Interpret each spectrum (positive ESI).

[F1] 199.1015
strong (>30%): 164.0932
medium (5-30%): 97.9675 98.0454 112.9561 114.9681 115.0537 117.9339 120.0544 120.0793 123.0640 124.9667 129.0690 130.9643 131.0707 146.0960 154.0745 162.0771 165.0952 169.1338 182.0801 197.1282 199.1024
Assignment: Unknown. tR 4.3 min.

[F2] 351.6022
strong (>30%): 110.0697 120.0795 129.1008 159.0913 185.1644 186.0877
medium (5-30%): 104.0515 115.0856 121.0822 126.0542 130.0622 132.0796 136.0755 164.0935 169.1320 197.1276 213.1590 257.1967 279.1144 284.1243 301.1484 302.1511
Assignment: By mass alone: 115.0856 C5H11N2O+. tR 4.4 min.

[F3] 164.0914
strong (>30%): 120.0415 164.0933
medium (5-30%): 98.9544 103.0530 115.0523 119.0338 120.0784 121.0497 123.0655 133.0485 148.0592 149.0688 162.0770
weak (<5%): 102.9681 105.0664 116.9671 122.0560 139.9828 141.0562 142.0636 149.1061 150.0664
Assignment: [M+H]+ of C7H9N5; best candidate, uncertain: 6-dimethylaminopurine, CN(C)c1ncnc2nc[nH]c12. Class: Imidazopyrimidines. Confidence 0.62. tR 3.9 min.
Possible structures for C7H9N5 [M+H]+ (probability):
- 6-dimethylaminopurine, CN(C)c1ncnc2nc[nH]c12, p=0.62
- none of these, p=0.38
Fragment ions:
- m/z 119.0338 C5H3N4+ loss of C2H7N
- m/z 121.0497 C5H5N4+ loss of C2H5N
- m/z 123.0655 C5H7N4+ loss of C2H3N
- m/z 133.0485 C6H5N4+ loss of CH5N
- m/z 148.0592 C6H6N5+ loss of CH4
- m/z 164.0933 precursor

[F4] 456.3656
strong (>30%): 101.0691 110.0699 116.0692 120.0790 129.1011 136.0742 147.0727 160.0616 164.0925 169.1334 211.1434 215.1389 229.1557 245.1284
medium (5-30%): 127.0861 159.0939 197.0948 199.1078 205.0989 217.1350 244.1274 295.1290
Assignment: By mass alone: 116.0692 C5H10NO2+, 101.0691 C4H9N2O+. tR 4.5 min.

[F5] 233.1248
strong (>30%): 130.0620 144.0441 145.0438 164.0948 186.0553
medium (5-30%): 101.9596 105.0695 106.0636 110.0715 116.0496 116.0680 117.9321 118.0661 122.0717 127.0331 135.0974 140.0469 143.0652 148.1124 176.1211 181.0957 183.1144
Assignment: Ion formula probably C11H18N2NaO2+. Another ion of the same compound would help confirm this. tR 4.2 min.

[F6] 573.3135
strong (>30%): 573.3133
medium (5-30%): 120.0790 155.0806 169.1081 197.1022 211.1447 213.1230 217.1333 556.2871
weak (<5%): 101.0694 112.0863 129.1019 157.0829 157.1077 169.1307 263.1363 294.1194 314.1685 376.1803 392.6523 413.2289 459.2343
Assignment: C27H41N8O6+; most likely C27H40N8O6 as [M+H]+. No structure assigned. Class: Polypeptides. This scan alone may not settle the call. Confidence 0.86. tR 4.1 min.
Fragment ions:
- m/z 101.0694 C4H9N2O+
- m/z 112.0863 C5H10N3+
- m/z 120.0790 C8H10N+
- m/z 155.0806 C7H11N2O2+
- m/z 157.1077 C6H13N4O+
- m/z 211.1447 C16H19+
- m/z 217.1333 C13H17N2O+
- m/z 376.1803 C19H26N3O5+
- m/z 556.2871 C27H38N7O6+ loss of NH3
- m/z 573.3133 precursor

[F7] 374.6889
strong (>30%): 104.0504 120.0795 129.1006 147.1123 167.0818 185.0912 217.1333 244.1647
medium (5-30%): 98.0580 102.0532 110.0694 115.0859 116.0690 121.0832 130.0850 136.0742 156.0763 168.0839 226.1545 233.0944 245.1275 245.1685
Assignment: By mass alone: 116.0690 C5H10NO2+, 115.0859 C5H11N2O+, 102.0532 C4H8NO2+. tR 4.4 min.

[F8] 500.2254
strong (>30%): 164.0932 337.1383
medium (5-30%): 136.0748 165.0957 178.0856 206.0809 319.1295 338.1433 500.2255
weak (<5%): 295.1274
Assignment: Ion formula probably C23H30N7O6+. Confidence 0.58. tR 4.0 min.
Possible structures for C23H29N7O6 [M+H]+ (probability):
- N-acetyl-O-demethylpuromycin, CC(=O)NC(Cc1ccc(O)cc1)C(=O)NC1C(CO)OC(n2cnc3c(N(C)C)ncnc32)C1O, p=0.38
- none of these, p=0.62
Fragment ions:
- m/z 136.0748 C8H10NO+
- m/z 178.0856 C10H12NO2+
- m/z 206.0809 C11H12NO3+
- m/z 500.2255 precursor

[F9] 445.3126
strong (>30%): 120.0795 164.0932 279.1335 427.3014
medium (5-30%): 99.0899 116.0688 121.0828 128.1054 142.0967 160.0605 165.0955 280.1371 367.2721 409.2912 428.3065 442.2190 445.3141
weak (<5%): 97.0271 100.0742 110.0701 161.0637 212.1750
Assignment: Ion formula probably C20H41N6O5+. Another ion of the same compound would help confirm this. Confidence 0.70. tR 4.3 min.
Fragment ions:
- m/z 97.0271 C5H5O2+
- m/z 99.0899 C5H11N2+
- m/z 100.0742 C5H10NO+
- m/z 116.0688 C5H10NO2+
- m/z 120.0795 C8H10N+
- m/z 128.1054 C7H14NO+
- m/z 142.0967 C6H12N3O+
- m/z 409.2912 C20H37N6O3+ loss of 2 H2O
- m/z 427.3014 C20H39N6O4+ loss of H2O
- m/z 445.3141 precursor

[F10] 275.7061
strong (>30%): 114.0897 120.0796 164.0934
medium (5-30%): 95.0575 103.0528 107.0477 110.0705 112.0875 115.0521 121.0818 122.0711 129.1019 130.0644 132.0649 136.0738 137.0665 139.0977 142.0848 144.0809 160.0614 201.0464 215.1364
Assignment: No confident match or formula. tR 4.2 min.

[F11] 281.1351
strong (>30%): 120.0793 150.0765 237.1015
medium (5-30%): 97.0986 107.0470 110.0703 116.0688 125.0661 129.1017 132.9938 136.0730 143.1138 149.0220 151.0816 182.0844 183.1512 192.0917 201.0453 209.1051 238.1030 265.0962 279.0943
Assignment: By mass alone: 116.0688 C5H10NO2+, 97.0986 C7H13+. tR 3.8 min.

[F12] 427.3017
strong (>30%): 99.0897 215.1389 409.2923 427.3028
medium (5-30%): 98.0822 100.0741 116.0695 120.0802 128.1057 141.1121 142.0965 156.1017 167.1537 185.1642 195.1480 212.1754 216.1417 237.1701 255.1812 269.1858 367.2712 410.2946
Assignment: Likely leupeptin, CC(=O)NC(CC(C)C)C(=O)NC(CC(C)C)C(=O)NC(C=O)CCCNC(=N)N or a close isomer (C20H38N6O4, [M+H]+). Class: Carboxylic acids and derivatives. Confidence 0.78. tR 4.5 min.
Possible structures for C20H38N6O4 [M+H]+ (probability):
- leupeptin, CC(=O)NC(CC(C)C)C(=O)NC(CC(C)C)C(=O)NC(C=O)CCCNC(=N)N, p=0.23
- Acetyl-leucyl-isoleucyl-argininal, CCC(C)C(NC(=O)C(CC(C)C)NC(C)=O)C(=O)NC(C=O)CCCNC(=N)N, p=0.03
- none of these, p=0.74
Fragment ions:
- m/z 99.0897 C5H11N2+
- m/z 100.0741 C5H10NO+
- m/z 116.0695 C5H10NO2+
- m/z 120.0802 C8H10N+
- m/z 128.1057 C7H14NO+
- m/z 141.1121 C6H13N4+
- m/z 142.0965 C6H12N3O+
- m/z 156.1017 C8H14NO2+
- m/z 167.1537 C10H19N2+
- m/z 185.1642 C10H21N2O+
- m/z 195.1480 C11H19N2O+
- m/z 237.1701 C12H21N4O+
- m/z 409.2923 C20H37N6O3+ loss of H2O
- m/z 427.3028 precursor

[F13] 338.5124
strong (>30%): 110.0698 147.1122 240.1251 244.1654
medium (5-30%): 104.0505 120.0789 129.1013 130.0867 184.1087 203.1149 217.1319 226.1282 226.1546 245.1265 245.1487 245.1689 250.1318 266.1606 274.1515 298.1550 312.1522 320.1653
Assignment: By mass alone: 130.0867 C6H12NO2+. tR 3.6 min.

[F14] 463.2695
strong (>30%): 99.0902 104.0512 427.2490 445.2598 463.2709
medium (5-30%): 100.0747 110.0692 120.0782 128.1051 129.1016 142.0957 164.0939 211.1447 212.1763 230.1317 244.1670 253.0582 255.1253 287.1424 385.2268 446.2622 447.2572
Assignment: Mass differences fit H2O to 445.2598, 2 H2O to 427.2490. By mass alone: 99.0902 C5H11N2+. tR 4.1 min.

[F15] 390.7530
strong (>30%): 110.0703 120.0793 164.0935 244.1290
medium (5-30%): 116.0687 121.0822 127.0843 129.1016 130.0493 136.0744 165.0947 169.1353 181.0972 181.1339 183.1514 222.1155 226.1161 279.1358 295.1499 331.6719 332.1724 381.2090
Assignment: By mass alone: 116.0687 C5H10NO2+. tR 4.2 min.

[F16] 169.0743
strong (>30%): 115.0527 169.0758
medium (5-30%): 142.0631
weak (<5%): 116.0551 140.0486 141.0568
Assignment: [M+H]+ of C11H8N2; best candidate, uncertain: Norharman, c1ccc2c(c1)[nH]c1cnccc12. Class: Indoles and derivatives. Confidence 0.59. tR 3.8 min.
Possible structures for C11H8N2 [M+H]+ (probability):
- Norharman, c1ccc2c(c1)[nH]c1cnccc12, p=0.59
- 5-Carboline, c1ccc2c(c1)[nH]c1ccncc12, p=0.05
- none of these, p=0.36
Fragment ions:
- m/z 115.0527 C9H7+ loss of C2H2N2
- m/z 140.0486 C10H6N+ loss of CH3N
- m/z 142.0631 C10H8N+ loss of HCN
- m/z 169.0758 precursor

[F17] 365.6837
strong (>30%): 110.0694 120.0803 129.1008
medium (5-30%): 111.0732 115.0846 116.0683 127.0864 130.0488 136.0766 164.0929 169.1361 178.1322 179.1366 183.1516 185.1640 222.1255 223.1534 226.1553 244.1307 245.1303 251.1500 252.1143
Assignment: By mass alone: 116.0683 C5H10NO2+, 115.0846 C5H11N2O+. tR 4.4 min.

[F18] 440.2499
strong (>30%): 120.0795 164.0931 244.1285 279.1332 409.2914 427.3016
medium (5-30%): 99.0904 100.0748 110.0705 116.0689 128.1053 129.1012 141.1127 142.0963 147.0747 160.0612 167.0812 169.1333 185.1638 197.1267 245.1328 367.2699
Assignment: Ion formula probably C20H34N5O6+. Confidence 0.67. tR 4.4 min.
Possible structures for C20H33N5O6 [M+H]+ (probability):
- CC(C)C(NC(=O)C1CCCN1)C(=O)N1CCCC1C(=O)NC(CCC(N)=O)C(=O)O (in silico), p=0.19
- none of these, p=0.81
Fragment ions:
- m/z 99.0904 C5H11N2+
- m/z 100.0748 C5H10NO+
- m/z 110.0705 C5H8N3+
- m/z 116.0689 C5H10NO2+
- m/z 120.0795 C8H10N+
- m/z 128.1053 C7H14NO+
- m/z 141.1127 C6H13N4+
- m/z 142.0963 C6H12N3O+
- m/z 147.0747 C5H11N2O3+
- m/z 160.0612 C7H6N5+
- m/z 167.0812 C8H11N2O2+
- m/z 169.1333 C9H17N2O+
- m/z 185.1638 C10H21N2O+
- m/z 197.1267 C10H17N2O2+

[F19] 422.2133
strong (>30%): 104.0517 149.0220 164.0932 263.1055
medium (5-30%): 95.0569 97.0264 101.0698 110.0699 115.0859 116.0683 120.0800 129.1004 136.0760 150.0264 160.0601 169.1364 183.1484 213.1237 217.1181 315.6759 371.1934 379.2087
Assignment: By mass alone: 120.0800 C8H10N+, 116.0683 C5H10NO2+, 115.0859 C5H11N2O+, 101.0698 C4H9N2O+. Formula candidates: C18H36N3O4S2+ (score 0.10, explains 93%). tR 3.7 min.

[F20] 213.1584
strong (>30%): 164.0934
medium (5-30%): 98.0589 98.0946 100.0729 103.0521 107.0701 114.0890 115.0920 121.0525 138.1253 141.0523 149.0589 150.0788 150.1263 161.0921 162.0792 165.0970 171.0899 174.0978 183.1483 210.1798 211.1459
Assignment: Ion formula probably C11H21N2O2+. This scan alone may not settle the call. tR 4.4 min.

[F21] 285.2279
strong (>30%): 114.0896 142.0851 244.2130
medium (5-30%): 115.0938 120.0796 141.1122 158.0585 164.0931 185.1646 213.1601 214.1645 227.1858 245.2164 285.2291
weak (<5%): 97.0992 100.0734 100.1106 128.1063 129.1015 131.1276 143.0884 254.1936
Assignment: Formula candidates: C14H29N4O2+ (score 0.18, explains 82%). tR 4.3 min.

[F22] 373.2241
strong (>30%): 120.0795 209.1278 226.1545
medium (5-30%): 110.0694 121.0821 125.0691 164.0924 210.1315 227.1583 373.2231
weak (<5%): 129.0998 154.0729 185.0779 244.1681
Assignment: C20H29N4O3+; most likely C20H28N4O3 as [M+H]+. No structure assigned. Class: Carboxylic acids and derivatives. Confidence 0.82. tR 3.8 min.
Fragment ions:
- m/z 110.0694 C5H8N3+
- m/z 120.0795 C8H10N+
- m/z 125.0691 C6H9N2O+
- m/z 209.1278 C11H17N2O2+
- m/z 373.2231 precursor

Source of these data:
Organism: Xenorhabdus
Mass spectrometer: impact
Preparation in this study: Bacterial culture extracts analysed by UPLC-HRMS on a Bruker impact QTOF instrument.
Title: Xenorhabdus Photorhabdus GoetheUni
Tags: Xenorhabdus, Photorhabus
